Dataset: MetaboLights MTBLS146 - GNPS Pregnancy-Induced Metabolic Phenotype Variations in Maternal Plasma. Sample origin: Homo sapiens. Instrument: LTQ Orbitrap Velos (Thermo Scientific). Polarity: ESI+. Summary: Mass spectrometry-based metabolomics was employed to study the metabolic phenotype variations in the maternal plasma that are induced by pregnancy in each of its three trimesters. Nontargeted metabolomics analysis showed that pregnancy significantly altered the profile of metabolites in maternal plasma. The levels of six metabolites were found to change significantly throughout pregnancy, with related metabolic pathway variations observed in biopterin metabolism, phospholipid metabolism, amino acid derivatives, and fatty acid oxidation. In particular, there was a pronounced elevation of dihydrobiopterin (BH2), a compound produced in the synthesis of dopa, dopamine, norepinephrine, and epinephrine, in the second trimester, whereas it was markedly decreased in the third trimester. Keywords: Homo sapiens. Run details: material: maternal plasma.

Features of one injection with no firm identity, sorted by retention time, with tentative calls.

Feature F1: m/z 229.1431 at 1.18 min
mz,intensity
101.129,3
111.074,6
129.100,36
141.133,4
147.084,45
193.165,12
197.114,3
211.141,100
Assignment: Ion formula probably C12H21O4+. A better scan would help confirm this. Much of the strong signal is not assigned to this ion.

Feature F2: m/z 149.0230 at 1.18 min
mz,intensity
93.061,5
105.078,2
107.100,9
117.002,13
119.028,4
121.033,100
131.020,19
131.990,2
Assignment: Ion formula probably C8H5O3+. A better scan would help confirm this. Much of the strong signal is not assigned to this ion.

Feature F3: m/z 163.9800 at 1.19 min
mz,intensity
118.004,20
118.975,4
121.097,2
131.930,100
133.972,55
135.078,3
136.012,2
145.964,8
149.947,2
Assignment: Reads as inorganic or metal-containing ion. A better scan would help confirm this. Confidence 0.78.

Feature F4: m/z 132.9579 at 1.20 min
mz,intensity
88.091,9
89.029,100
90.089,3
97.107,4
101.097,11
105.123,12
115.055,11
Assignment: Reads as inorganic or metal-containing ion. A better scan would help confirm this. Confidence 0.68.

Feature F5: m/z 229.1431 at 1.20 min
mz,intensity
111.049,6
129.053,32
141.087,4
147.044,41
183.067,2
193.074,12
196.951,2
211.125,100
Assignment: Ion formula probably C12H21O4+. A better scan would help confirm this. Much of the strong signal is not assigned to this ion.

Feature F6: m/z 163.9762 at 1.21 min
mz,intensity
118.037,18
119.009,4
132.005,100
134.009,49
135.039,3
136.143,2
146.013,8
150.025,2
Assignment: Reads as inorganic or metal-containing ion. A better scan would help confirm this. Confidence 0.76.

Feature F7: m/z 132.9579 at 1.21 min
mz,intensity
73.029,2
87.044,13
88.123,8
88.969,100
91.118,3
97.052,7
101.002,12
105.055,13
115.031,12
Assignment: Reads as inorganic or metal-containing ion. A better scan would help confirm this. Confidence 0.71.

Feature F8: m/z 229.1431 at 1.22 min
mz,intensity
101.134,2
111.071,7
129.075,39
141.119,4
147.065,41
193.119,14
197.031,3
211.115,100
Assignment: Ion formula probably C12H21O4+. A better scan would help confirm this. Much of the strong signal is not assigned to this ion.

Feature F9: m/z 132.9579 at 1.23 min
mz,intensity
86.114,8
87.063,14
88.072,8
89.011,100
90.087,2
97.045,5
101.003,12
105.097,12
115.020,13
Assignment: Reads as inorganic or metal-containing ion. A better scan would help confirm this. Confidence 0.65.

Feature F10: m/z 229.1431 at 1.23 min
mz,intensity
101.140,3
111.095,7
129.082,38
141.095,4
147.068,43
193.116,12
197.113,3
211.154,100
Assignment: The ion is C12H21O4+. A better scan would help confirm this. Much of the strong signal is not assigned to this ion.

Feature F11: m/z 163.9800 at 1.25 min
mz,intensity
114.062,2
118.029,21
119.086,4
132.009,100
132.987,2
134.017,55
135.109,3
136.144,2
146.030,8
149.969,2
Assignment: Reads as inorganic or metal-containing ion. A better scan would help confirm this. Confidence 0.78.

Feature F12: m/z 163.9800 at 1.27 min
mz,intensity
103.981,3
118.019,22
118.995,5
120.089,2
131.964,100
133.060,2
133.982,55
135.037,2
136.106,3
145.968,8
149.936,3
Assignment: Reads as inorganic or metal-containing ion. A better scan would help confirm this. Confidence 0.78.

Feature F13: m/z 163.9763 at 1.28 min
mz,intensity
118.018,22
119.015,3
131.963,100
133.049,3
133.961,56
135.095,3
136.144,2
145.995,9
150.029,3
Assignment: Reads as inorganic or metal-containing ion. A better scan would help confirm this. Confidence 0.75.

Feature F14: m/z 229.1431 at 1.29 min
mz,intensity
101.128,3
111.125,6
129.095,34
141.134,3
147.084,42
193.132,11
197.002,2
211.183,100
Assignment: Ion formula probably C12H21O4+. A better scan would help confirm this. Much of the strong signal is not assigned to this ion.

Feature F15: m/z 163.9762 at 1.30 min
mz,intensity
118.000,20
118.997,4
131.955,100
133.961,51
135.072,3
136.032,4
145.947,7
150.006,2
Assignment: Reads as inorganic or metal-containing ion. A better scan would help confirm this. Confidence 0.56.

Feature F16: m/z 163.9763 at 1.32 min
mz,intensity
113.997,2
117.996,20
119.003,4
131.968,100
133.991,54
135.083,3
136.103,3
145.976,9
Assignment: Reads as inorganic or metal-containing ion. A better scan would help confirm this. Confidence 0.76.
